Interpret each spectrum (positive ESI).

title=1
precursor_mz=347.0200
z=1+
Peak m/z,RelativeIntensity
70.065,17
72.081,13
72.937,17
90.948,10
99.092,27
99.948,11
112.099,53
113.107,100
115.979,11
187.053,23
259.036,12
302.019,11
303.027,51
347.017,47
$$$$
Reads as iron adduct ion (FeC13H13N3O5+). Eluted at 0.4 min.

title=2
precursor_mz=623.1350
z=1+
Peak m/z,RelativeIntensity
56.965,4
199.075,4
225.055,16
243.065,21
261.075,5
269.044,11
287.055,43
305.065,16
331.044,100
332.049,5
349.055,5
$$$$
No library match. Ranked ion formulas (unconfirmed): C26H27N2O16+ (89% of fragment height). Eluted at 0.4 min.

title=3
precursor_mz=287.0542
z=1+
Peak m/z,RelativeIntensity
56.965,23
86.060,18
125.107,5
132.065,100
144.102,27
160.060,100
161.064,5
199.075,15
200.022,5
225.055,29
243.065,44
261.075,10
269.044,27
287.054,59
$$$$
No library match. Ranked ion formulas (unconfirmed): C7H15N2O8S+ (70% of fragment height); C10H12ClN4O4+ (63% of fragment height). Mass differences fit H2O to 269.044, CO2 to 243.065. Low-mass fragments fit 160.060 C6H10NO4+, 132.065 C5H10NO3+, 86.060 C4H8NO+. Eluted at 0.4 min.

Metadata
Organism or sample type: Homo sapiens
Instrument: Q Exactive
Material: blood plasma
Method: C18 positive mode Q Exactive
Time: Visit2
Extract: methanol-water (4:1)
Clinical group: sleep deprivation
Sampling clock time: 11:15
Data set: ONR Primary - Human-Plasma
